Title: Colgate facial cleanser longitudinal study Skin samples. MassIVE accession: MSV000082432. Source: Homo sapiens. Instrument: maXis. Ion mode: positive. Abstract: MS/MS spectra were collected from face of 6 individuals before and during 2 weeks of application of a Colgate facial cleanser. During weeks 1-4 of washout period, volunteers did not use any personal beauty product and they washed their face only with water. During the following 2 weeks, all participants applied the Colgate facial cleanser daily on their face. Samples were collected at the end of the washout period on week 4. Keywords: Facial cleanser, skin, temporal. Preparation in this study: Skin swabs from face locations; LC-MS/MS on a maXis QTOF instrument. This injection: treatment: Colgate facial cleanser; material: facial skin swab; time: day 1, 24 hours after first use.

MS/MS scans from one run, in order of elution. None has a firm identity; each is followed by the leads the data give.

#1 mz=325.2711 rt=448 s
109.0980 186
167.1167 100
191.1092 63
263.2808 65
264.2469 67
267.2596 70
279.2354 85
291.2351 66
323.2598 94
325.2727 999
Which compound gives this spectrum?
Composition C20H37O3+; not identified further. A better scan would help confirm this.

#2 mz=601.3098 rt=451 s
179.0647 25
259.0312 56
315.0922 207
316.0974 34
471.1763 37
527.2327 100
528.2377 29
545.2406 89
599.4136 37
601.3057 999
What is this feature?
Composition C28H51NaO10P+; not identified further. A better scan would help confirm this.

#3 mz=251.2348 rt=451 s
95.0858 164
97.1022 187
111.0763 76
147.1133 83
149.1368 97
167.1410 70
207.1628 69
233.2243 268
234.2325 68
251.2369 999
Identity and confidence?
Ion formula probably C17H31O+.
Peaks:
251.2369 = C17H31O+ (precursor)
233.2243 = C17H29+
97.1022 = C7H13+
95.0858 = C7H11+

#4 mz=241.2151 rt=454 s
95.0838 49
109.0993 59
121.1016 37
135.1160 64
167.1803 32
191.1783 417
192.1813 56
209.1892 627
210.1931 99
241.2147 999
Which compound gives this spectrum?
Tentatively the lipid FA 14:1 methyl ester (C15H28O2, [M+H]+).
Peaks:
241.2147 = C15H29O2+ (precursor)
209.1892 = C14H25O+
191.1783 = C14H23+
167.1803 = C12H23+
121.1016 = C9H13+

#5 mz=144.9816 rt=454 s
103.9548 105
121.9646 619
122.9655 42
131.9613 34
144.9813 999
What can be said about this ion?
Reads as inorganic or metal-containing ion.

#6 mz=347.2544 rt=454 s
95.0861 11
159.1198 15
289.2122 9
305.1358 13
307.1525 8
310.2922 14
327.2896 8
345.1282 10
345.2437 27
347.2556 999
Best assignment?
Ion formula probably C20H36NaO3+. This ion alone may not settle the call.

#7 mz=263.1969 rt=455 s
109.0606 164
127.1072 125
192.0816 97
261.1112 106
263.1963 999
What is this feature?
Composition C15H28NaO2+; not identified further. This ion alone may not settle the call.

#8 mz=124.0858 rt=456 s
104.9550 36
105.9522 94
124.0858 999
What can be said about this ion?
Ion formula probably C6H10N3+. A better scan would help confirm this.

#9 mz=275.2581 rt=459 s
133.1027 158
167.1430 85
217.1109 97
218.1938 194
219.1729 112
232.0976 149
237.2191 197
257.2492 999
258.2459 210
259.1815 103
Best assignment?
Ion formula probably C16H35O3+. A better scan would help confirm this.

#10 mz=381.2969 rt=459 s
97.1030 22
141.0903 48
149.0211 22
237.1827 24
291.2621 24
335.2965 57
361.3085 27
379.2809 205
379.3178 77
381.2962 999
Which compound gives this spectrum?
No confident formula. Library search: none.

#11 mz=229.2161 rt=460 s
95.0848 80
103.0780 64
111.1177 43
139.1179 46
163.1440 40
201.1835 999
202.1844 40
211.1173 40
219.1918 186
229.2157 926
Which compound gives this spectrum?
Tentatively Ethyl dodecanoate, CCCCCCCCCCCC(=O)OCC or a related isomer (C14H28O2, [M+H]+). Likely class: Fatty Acyls. A better scan would help confirm this.
Structure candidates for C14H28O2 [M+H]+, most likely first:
Ethyl dodecanoate, CCCCCCCCCCCC(=O)OCC, p=52%
not listed, p=48%
Peaks:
229.2157 = C14H29O2+ (precursor)
201.1835 = C12H25O2+
111.1177 = C8H15+
95.0848 = C7H11+

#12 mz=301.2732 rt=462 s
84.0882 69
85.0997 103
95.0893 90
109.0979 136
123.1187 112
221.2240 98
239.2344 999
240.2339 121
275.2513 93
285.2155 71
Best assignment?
Ion formula probably C18H37O3+. A better scan would help confirm this. Some main peaks are unassigned, so the spectrum may be mixed.

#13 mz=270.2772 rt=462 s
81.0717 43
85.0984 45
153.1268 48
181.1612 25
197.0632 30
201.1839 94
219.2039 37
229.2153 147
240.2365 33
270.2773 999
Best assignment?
Ion formula probably C17H36NO+. A better scan would help confirm this.

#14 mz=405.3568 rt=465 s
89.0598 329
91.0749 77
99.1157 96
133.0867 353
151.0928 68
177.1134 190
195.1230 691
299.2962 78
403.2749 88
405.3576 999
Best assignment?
Tentatively 2-[2-[2-(2-pentadecoxyethoxy)ethoxy]ethoxy]ethanol, CCCCCCCCCCCCCCCOCCOCCOCCOCCO or a related isomer (C23H48O5, [M+H]+). Likely class: Organooxygen compounds.
Structure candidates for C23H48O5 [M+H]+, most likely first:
2-[2-[2-(2-pentadecoxyethoxy)ethoxy]ethoxy]ethanol, CCCCCCCCCCCCCCCOCCOCCOCCOCCO, p=61%
not listed, p=39%
Peaks:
405.3576 = C23H49O5+ (precursor)
299.2962 = C19H39O2+
195.1230 = C8H19O5+
99.1157 = C7H15+
91.0749 = C4H11O2+

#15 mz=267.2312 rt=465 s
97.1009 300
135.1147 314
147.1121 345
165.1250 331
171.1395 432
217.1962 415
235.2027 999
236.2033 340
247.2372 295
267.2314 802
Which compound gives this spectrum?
Composition C17H31O2+; not identified further. Some main peaks are unassigned, so the spectrum may be mixed.

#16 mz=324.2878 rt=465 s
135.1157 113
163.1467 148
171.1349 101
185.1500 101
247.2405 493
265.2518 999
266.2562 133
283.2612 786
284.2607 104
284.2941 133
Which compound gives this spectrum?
Ion formula probably C20H38NO2+.
Peaks:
283.2612 = C18H35O2+
265.2518 = C18H33O+
247.2405 = C18H31+
163.1467 = C12H19+
135.1157 = C10H15+

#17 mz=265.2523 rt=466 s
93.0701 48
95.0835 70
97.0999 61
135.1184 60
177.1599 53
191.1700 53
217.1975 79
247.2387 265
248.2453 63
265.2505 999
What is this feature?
Composition C18H33O+; not identified further.

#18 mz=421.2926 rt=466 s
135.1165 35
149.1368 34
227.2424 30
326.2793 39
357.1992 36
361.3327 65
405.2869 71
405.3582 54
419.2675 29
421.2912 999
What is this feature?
Ion formula probably C23H42NaO5+. This ion alone may not settle the call.

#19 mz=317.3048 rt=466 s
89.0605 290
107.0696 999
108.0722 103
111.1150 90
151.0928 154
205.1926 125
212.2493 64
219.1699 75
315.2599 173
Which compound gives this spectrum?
Ion C19H41O3+, likely [M+H]+ of C19H40O3; structure open. A better scan would help confirm this.
Structure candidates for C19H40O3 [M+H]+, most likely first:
2-(2-pentadecoxyethoxy)ethanol, CCCCCCCCCCCCCCCOCCOCCO, p=24%
2-[2-(3,7,11-trimethyldodecoxy)ethoxy]ethanol, CC(C)CCCC(C)CCCC(C)CCOCCOCCO, p=6%
CC(C)CCCCCCCCCCCCOCCOCCO (in silico), p=3%
not listed, p=67%
Peaks:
107.0696 = C4H11O3+

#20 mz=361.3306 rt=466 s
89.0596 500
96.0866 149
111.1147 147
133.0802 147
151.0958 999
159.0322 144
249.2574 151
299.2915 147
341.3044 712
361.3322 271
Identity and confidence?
Composition C21H45O4+; not identified further. A better scan would help confirm this.

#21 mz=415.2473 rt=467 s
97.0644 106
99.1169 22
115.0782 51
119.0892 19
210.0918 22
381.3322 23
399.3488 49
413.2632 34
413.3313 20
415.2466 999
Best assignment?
Ion formula probably C25H35O5+.

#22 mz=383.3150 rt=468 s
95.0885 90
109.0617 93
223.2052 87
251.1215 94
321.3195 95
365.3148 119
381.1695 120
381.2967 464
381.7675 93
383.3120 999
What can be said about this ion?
Ion formula probably C23H43O4+. A better scan would help confirm this.

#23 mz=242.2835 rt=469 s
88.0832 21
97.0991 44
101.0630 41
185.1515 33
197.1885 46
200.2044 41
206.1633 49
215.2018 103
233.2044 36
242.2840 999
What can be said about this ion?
Ion formula probably C16H36N+.

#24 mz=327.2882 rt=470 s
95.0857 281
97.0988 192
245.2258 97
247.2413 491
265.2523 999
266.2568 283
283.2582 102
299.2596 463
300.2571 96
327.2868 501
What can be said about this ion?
Ion C20H39O3+, likely [M+H]+ of C20H38O3; structure open.
Peaks:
327.2868 = C20H39O3+ (precursor)
299.2596 = C18H35O3+
265.2523 = C18H33O+
247.2413 = C18H31+
245.2258 = C18H29+
95.0857 = C7H11+

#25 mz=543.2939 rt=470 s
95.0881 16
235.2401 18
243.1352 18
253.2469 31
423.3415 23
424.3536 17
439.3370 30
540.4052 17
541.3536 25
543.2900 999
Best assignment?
No confident formula. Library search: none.

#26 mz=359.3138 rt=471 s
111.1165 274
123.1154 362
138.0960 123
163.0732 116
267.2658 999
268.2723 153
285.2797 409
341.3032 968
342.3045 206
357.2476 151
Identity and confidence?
Ion C21H43O4+, likely [M+H]+ of C21H42O4; structure open. A better scan would help confirm this.
Peaks:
341.3032 = C21H41O3+
285.2797 = C18H37O2+
267.2658 = C18H35O+
123.1154 = C9H15+
111.1165 = C8H15+

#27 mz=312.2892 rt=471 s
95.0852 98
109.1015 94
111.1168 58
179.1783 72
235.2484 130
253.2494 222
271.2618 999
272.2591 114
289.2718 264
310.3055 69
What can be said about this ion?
Composition C19H38NO2+; not identified further. A better scan would help confirm this.
Peaks:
272.2591 = C16H34NO2+
271.2618 = C17H35O2+
179.1783 = C13H23+
111.1168 = C8H15+
109.1015 = C8H13+
95.0852 = C7H11+

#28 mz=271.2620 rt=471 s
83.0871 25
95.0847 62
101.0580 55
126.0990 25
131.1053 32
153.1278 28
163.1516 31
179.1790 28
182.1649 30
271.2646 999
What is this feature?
Ion formula probably C17H35O2+.

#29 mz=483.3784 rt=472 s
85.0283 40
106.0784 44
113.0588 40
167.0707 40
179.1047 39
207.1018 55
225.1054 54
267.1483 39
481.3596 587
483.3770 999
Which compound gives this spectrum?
Ion formula probably C30H52NaO3+. A better scan would help confirm this.

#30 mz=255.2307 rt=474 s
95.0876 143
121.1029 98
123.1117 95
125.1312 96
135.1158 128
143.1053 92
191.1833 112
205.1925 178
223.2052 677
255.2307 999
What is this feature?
Tentatively the lipid FA 15:1 methyl ester (C16H30O2, [M+H]+). A better scan would help confirm this.
Peaks:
255.2307 = C16H31O2+ (precursor)
223.2052 = C15H27O+
143.1053 = C8H15O2+
135.1158 = C10H15+
125.1312 = C9H17+

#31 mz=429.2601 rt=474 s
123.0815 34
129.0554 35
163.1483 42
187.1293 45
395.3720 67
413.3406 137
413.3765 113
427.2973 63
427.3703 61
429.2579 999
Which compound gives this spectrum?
Small ions: 163.1483 C12H19+, 123.0815 C8H11O+. No confident formula. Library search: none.

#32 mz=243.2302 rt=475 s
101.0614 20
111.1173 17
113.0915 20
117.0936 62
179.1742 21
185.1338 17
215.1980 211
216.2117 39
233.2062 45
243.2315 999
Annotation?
Ion formula probably C15H31O2+.

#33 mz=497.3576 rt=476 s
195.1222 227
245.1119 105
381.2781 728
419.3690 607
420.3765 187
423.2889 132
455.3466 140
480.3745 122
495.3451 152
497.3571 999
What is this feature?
Composition C30H50NaO4+; not identified further. A better scan would help confirm this.

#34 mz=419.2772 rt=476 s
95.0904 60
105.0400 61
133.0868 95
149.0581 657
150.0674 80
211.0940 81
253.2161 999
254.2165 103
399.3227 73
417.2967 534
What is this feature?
Ion formula probably C25H39O5+. A better scan would help confirm this. Some main peaks are unassigned, so the spectrum may be mixed.
